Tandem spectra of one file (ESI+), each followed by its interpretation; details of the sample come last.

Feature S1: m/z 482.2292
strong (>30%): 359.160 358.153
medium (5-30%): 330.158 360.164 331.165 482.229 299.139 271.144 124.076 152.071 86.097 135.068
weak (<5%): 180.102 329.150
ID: Fragment formulas: 359.160 C19H23N2O5+, 331.165 C18H23N2O4+, 299.139 C17H19N2O3+, 271.144 C16H19N2O2+, 152.071 C8H10NO2+, 124.076 C7H10NO+. Ion C26H32N3O6+, likely [M+H]+ of C26H31N3O6; structure open. Observed at 3.6 min.

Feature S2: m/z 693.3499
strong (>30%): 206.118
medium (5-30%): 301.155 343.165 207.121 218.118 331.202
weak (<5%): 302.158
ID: Candidate ion formulas, none certain: C37H49N4O9+, score 0.09. Observed at 3.9 min.

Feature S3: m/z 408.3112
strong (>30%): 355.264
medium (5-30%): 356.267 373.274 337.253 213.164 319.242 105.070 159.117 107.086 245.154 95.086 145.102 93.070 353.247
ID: Precursor loses H2O + NH3 to 373.274. Tentatively 7alpha-hydroxy-3-oxo-5beta-cholan-24-oate, CC(CCC(=O)O)C1CCC2C3C(O)CC4CC(=O)CCC4(C)C3CCC12C or a related isomer (C24H38O4, [M+NH4]+). Likely class: Steroids and steroid derivatives. Observed at 3.7 min.
Structure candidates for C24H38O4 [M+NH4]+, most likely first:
- Apocholic acid, CC(CCC(=O)O)C1CCC2=C3CCC4CC(O)CCC4(C)C3CC(O)C21C, p=0.30
- 7alpha-hydroxy-3-oxo-5beta-cholan-24-oate, CC(CCC(=O)O)C1CCC2C3C(O)CC4CC(=O)CCC4(C)C3CCC12C, p=0.12
- something else, p=0.58

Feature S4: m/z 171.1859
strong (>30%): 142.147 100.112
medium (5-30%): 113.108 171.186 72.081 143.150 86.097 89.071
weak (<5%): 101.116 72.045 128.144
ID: Ion C10H23N2+, likely [M+H]+ of C10H22N2; structure open. Observed at 4.4 min.
Structure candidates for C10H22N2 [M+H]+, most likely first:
- N,N,N',N'-tetraethylethene-1,2-diamine, CCN(C=CN(CC)CC)CC, p=0.17
- something else, p=0.83

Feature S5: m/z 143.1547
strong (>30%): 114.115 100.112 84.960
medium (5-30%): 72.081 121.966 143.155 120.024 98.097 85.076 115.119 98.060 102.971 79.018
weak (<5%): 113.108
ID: Precursor loses C2H7N to 98.097. Fragment formulas: 100.112 C6H14N+, 98.097 C6H12N+, 85.076 C4H9N2+, 72.081 C4H10N+. Ion C8H19N2+, likely [M+H]+ of C8H18N2; structure open. Observed at 3.2 min.

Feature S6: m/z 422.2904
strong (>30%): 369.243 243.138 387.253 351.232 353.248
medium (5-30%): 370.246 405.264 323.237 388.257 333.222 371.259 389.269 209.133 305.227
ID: Precursor loses NH3 to 405.264, H2O + NH3 to 387.253. Main product ions: 405.264 C24H37O5+, 387.253 C24H35O4+, 369.243 C24H33O3+, 351.232 C24H31O2+, 333.222 C24H29O+, 323.237 C23H31O+. Likely 3a-7,12-diketo-cholanic-acid, CC(CCC(=O)O)C1CCC2C3C(=O)CC4CC(O)CCC4(C)C3CC(=O)C12C or a close isomer (C24H36O5, [M+NH4]+). Observed at 4.1 min.
Structure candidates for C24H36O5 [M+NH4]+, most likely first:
- 3a-7,12-diketo-cholanic-acid, CC(CCC(=O)O)C1CCC2C3C(=O)CC4CC(O)CCC4(C)C3CC(=O)C12C, p=0.38
- 3alpha-Hydroxy-1,7-dioxo-5beta-cholan-24-oic Acid, CC(CCC(=O)O)C1CCC2C3C(=O)CC4CC(O)CC(=O)C4(C)C3CCC12C, p=0.06
- CC12CCC(O)CC1CC(=O)C1(C)C2CC(=O)C2(C)C(CCCC(=O)O)CCC21, p=0.03
- something else, p=0.53

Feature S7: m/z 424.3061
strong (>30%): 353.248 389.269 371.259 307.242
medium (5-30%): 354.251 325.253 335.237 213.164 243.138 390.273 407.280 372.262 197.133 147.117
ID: Precursor loses NH3 to 407.280, H2O + NH3 to 389.269. Peaks explained: 389.269 C24H37O4+, 371.259 C24H35O3+, 353.248 C24H33O2+, 335.237 C24H31O+, 325.253 C23H33O+, 307.242 C23H31+. [M+NH4]+ of C24H38O5, probably 3-alpha-7-beta-12-keto, CC(CCC(=O)O)C1CCC2C3C(O)CC4CC(O)CCC4(C)C3CC(=O)C12C. Likely class: Steroids and steroid derivatives. Observed at 3.6 min.
Structure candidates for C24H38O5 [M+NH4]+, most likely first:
- 3-alpha-7-beta-12-keto, CC(CCC(=O)O)C1CCC2C3C(O)CC4CC(O)CCC4(C)C3CC(=O)C12C, p=0.79
- something else, p=0.21

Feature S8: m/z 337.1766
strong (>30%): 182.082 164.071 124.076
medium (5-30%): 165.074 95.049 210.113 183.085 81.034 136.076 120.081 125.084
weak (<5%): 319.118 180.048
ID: Best ion formula, uncertain: C17H25N2O5+. This scan alone may not settle the call. Observed at 3.1 min.

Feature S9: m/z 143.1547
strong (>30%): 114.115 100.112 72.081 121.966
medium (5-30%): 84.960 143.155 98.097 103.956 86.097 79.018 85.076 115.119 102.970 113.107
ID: Precursor loses C2H7N to 98.097. Ion C8H19N2+, likely [M+H]+ of C8H18N2; structure open. Observed at 4.5 min.

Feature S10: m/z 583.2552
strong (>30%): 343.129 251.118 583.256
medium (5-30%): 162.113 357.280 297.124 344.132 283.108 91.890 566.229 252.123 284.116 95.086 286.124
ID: Precursor loses NH3 to 566.229. Best ion formula, uncertain: C33H35N4O6+. Observed at 4.4 min.

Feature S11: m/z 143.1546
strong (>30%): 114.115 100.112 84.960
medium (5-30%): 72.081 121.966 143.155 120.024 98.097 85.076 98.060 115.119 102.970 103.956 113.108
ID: Precursor loses C2H7N to 98.097. Assigned ions: 100.112 C6H14N+, 98.097 C6H12N+, 72.081 C4H10N+. Ion C8H19N2+, likely [M+H]+ of C8H18N2; structure open. Observed at 3.4 min.

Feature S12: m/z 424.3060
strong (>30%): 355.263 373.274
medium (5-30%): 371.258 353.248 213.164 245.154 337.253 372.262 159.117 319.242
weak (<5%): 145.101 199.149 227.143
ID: Fragments: 371.258 C24H35O3+, 353.248 C24H33O2+, 213.164 C16H21+, 159.117 C12H15+. Best ion formula, uncertain: C24H42NO5+. Observed at 4.3 min.

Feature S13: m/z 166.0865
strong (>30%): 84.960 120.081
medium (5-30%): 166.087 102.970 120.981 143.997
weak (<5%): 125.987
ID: Precursor loses CH2O2 to 120.081. The ion is C9H12NO2+. Much of the strong signal is not assigned to this ion. Observed at 3.5 min.

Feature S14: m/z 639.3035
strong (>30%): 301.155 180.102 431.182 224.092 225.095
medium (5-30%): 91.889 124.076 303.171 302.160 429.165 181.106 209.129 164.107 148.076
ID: Small ions: 164.107 C10H14NO+, 124.076 C7H10NO+. Observed at 4.0 min.

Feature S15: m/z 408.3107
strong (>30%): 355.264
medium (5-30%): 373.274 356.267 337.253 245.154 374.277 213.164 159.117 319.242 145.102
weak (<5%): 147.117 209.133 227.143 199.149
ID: Precursor loses H2O + NH3 to 373.274. Fragments: 373.274 C24H37O3+, 355.264 C24H35O2+. Tentatively 7alpha-hydroxy-3-oxo-5beta-cholan-24-oate, CC(CCC(=O)O)C1CCC2C3C(O)CC4CC(=O)CCC4(C)C3CCC12C or a related isomer (C24H38O4, [M+NH4]+). Observed at 4.3 min.
Structure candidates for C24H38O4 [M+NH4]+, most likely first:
- Apocholic acid, CC(CCC(=O)O)C1CCC2=C3CCC4CC(O)CCC4(C)C3CC(O)C21C, p=0.30
- 7alpha-hydroxy-3-oxo-5beta-cholan-24-oate, CC(CCC(=O)O)C1CCC2C3C(O)CC4CC(=O)CCC4(C)C3CCC12C, p=0.12
- something else, p=0.58

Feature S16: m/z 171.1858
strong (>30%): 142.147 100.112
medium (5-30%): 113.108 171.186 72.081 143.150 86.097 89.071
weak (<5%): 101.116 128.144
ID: Ion C10H23N2+, likely [M+H]+ of C10H22N2; structure open. Observed at 4.0 min.
Structure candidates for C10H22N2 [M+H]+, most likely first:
- N,N,N',N'-tetraethylethene-1,2-diamine, CCN(C=CN(CC)CC)CC, p=0.17
- something else, p=0.83

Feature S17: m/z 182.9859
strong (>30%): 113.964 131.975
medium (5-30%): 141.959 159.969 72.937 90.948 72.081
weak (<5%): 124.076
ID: Likely inorganic or metal-containing ion. Observed at 3.3 min.

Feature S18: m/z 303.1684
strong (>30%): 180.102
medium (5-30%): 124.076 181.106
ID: Ion C17H23N2O3+, likely [M+H]+ of C17H22N2O3; structure open. Observed at 4.5 min.

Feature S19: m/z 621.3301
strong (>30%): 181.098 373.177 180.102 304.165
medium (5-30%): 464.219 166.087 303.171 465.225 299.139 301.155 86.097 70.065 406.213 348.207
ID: Ion C34H45N4O7+, likely [M+H]+ of C34H44N4O7; structure open. This scan alone may not settle the call. Observed at 3.5 min.

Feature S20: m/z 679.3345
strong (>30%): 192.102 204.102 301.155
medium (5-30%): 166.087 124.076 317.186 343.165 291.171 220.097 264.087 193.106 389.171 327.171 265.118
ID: Small ions: 124.076 C7H10NO+. Candidate ion formulas, none certain: C36H47N4O9+, score 0.10. Observed at 3.7 min.

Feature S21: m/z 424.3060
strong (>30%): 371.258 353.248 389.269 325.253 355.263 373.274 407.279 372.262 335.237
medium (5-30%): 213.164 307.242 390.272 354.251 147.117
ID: Precursor loses NH3 to 407.279, H2O + NH3 to 389.269. Likely 3-alpha-7-beta-12-keto, CC(CCC(=O)O)C1CCC2C3C(O)CC4CC(O)CCC4(C)C3CC(=O)C12C or a close isomer (C24H38O5, [M+NH4]+). Likely class: Steroids and steroid derivatives. Observed at 3.8 min.
Structure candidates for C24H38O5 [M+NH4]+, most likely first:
- 3-alpha-7-beta-12-keto, CC(CCC(=O)O)C1CCC2C3C(O)CC4CC(O)CCC4(C)C3CC(=O)C12C, p=0.46
- CC(CCC(=O)O)C1CCC2C3C(=O)C(O)C4CC(O)CCC4(C)C3CCC12C, p=0.05
- 3alpha,12beta-Dihydroxy-11-oxo-5beta-cholan-24-oic Acid, CC(CCC(=O)O)C1CCC2C3CCC4CC(O)CCC4(C)C3C(=O)C(O)C12C, p=0.04
- CC(CCC(=O)O)C1CCC2C3OC(=O)CC4CC(O)CCC4(C)C3CCC12C, p=0.03
- CC(CCC(=O)O)C1CC(=O)C2C3CCC4CC(O)CCC4(C)C3CC(O)C12C, p=0.03
- something else, p=0.39

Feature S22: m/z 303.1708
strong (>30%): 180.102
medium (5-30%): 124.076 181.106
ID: Best ion formula, uncertain: C17H23N2O3+. Observed at 3.3 min.

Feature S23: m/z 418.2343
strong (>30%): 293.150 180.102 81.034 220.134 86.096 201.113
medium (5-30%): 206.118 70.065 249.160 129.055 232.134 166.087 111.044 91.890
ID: Small ions: 129.055 C6H9O3+, 111.044 C6H7O2+, 86.096 C5H12N+, 81.034 C5H5O+, 70.065 C4H8N+. Candidate ion formulas, none certain: C22H32N3O5+, score 0.65. If right, neutral C22H31N3O5, [M+H]+. Observed at 3.2 min.

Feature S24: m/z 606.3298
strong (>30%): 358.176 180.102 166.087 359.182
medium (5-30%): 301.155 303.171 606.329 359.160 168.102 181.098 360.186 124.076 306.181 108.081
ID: Best ion formula, uncertain: C33H44N5O6+. Another ion of the same compound would help confirm this. Observed at 3.5 min.

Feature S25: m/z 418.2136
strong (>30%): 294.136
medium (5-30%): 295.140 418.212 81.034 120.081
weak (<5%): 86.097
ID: Small ions: 120.081 C8H10N+, 81.034 C5H5O+. Observed at 3.3 min.

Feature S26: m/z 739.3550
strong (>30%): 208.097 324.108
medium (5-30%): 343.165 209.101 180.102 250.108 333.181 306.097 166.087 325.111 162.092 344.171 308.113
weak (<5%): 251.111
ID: Candidate ion formulas, none certain: C38H51N4O11+, score 0.12. Observed at 3.7 min.

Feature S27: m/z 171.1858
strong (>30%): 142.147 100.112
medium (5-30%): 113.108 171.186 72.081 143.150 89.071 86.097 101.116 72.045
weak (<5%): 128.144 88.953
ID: Fragment formulas: 113.108 C6H13N2+, 100.112 C6H14N+. Ion C10H23N2+, likely [M+H]+ of C10H22N2; structure open. Observed at 4.5 min.
Structure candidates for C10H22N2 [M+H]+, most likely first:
- N,N,N',N'-tetraethylethene-1,2-diamine, CCN(C=CN(CC)CC)CC, p=0.17
- something else, p=0.83

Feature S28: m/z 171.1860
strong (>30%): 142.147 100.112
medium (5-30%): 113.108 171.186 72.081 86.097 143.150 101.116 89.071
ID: Ion C10H23N2+, likely [M+H]+ of C10H22N2; structure open. Observed at 3.6 min.
Structure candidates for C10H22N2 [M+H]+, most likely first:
- N,N,N',N'-tetraethylethene-1,2-diamine, CCN(C=CN(CC)CC)CC, p=0.17
- something else, p=0.83

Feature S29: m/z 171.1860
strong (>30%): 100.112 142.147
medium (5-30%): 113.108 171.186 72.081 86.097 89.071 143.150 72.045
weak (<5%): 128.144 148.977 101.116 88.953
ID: Fragments: 128.144 C8H18N+, 113.108 C6H13N2+, 100.112 C6H14N+, 86.097 C5H12N+, 72.081 C4H10N+. Ion C10H23N2+, likely [M+H]+ of C10H22N2; structure open. Observed at 3.2 min.
Structure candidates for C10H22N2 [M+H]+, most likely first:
- N,N,N',N'-tetraethylethene-1,2-diamine, CCN(C=CN(CC)CC)CC, p=0.17
- something else, p=0.83

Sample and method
Source: Homo sapiens
Acquired on: Q Exactive
Preparation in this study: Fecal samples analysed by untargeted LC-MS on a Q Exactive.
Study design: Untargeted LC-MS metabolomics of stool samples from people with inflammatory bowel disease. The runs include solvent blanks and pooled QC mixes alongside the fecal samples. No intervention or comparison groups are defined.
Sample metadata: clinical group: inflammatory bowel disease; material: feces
Title: IBD Stool Samples Metabolomics
Repository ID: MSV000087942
